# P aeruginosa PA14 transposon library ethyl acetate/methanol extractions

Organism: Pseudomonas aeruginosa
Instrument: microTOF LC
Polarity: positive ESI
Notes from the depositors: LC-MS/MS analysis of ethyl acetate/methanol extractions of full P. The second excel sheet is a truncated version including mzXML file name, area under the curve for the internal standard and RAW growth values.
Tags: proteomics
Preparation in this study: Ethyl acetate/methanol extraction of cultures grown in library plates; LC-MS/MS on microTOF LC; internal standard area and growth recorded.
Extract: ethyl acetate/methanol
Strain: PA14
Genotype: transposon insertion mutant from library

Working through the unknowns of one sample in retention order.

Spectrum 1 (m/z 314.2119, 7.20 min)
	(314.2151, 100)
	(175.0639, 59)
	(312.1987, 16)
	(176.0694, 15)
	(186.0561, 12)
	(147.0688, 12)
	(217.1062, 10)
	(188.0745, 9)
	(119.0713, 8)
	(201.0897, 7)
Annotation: Ion formula probably C20H28NO2+.
Ranked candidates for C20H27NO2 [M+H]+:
1-hydroxy-2-[(Z)-undec-4-enyl]quinolin-4-one, CCCCCCC=CCCCc1cc(=O)c2ccccc2n1O 0.13
none of these 0.87

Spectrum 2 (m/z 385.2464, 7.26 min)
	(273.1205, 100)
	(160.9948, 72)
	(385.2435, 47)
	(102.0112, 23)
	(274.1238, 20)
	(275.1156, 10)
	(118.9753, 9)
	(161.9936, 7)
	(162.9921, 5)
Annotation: C19H37N4S2+; most likely C19H36N4S2 as [M+H]+. No structure assigned.
Ranked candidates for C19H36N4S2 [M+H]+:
4,6-bis(octylsulfanyl)-1,3,5-triazin-2-amine, CCCCCCCCSc1nc(N)nc(SCCCCCCCC)n1 0.23
6-(dioctylamino)-1H-1,3,5-triazine-2,4-dithione, CCCCCCCCN(CCCCCCCC)c1nc(=S)[nH]c(=S)[nH]1 0.09
CCCCC(CC)CSc1nc(N)nc(SCC(CC)CCCC)n1 (in silico) 0.07
6-[bis(2-ethylhexyl)amino]-1H-1,3,5-triazine-2,4-dithione, CCCCC(CC)CN(CC(CC)CCCC)c1nc(=S)[nH]c(=S)[nH]1 0.03
none of these 0.58

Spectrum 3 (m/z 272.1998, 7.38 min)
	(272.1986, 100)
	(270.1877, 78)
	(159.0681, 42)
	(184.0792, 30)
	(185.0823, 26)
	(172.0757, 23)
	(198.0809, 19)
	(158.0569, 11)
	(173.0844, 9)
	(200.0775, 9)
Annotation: Ion formula probably C18H26NO+. This scan alone may not settle the call.

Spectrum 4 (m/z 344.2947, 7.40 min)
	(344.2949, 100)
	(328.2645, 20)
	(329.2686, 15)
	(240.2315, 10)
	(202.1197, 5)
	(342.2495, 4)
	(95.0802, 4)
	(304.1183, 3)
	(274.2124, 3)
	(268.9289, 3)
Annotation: Ion formula probably C23H38NO+. This scan alone may not settle the call.

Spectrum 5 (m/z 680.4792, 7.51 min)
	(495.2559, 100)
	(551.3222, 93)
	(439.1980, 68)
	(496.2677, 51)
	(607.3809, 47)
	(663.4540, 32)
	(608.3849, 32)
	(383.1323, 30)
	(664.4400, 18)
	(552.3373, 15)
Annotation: Neutral losses: NH3 to 663.4540. Ion formula probably C42H67NO4P+. This scan alone may not settle the call.

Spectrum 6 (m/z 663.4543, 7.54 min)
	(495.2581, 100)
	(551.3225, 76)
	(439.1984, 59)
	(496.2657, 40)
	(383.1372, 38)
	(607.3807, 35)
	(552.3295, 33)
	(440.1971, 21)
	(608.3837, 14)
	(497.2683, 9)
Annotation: Likely Tris(2,4-di-tert-butylphenyl)phosphate, CC(C)(C)c1ccc(OP(=O)(Oc2ccc(C(C)(C)C)cc2C(C)(C)C)Oc2ccc(C(C)(C)C)cc2C(C)(C)C)c(C(C)(C)C)c1 (C42H63O4P, [M+H]+). Some main peaks are unassigned, so the spectrum may be mixed.

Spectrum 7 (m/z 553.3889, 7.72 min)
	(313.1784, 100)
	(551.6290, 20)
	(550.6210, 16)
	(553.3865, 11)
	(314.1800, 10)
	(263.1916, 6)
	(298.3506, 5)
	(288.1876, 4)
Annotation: Ion formula probably C30H58NaO5S+.
Ranked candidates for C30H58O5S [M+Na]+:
Didodecyl 3,3'-sulphinylbispropionate, CCCCCCCCCCCCOC(=O)CC[S+]([O-])CCC(=O)OCCCCCCCCCCCC 0.37
none of these 0.63

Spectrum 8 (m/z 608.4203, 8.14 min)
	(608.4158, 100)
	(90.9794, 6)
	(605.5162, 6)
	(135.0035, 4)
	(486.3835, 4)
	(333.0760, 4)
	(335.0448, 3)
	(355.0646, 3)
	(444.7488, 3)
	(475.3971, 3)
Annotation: Ion formula probably C36H60NNaO3P+. This ion alone may not settle the call.

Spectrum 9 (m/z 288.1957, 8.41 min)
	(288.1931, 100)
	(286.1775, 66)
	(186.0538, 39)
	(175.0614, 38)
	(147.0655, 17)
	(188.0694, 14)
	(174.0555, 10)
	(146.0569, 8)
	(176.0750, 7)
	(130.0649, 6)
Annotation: The ion is C18H26NO2+.

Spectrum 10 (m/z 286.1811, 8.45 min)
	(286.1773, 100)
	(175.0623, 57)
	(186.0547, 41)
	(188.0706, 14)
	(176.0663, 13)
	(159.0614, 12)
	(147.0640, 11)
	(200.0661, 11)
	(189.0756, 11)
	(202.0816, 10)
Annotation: C18H24NO2+; most likely C18H23NO2 as [M+H]+. No structure assigned.

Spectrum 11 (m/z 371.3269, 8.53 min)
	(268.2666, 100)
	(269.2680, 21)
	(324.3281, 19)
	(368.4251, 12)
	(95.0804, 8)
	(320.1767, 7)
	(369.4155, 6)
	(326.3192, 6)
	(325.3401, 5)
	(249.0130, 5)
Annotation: Ion formula probably C21H43N2O3+.
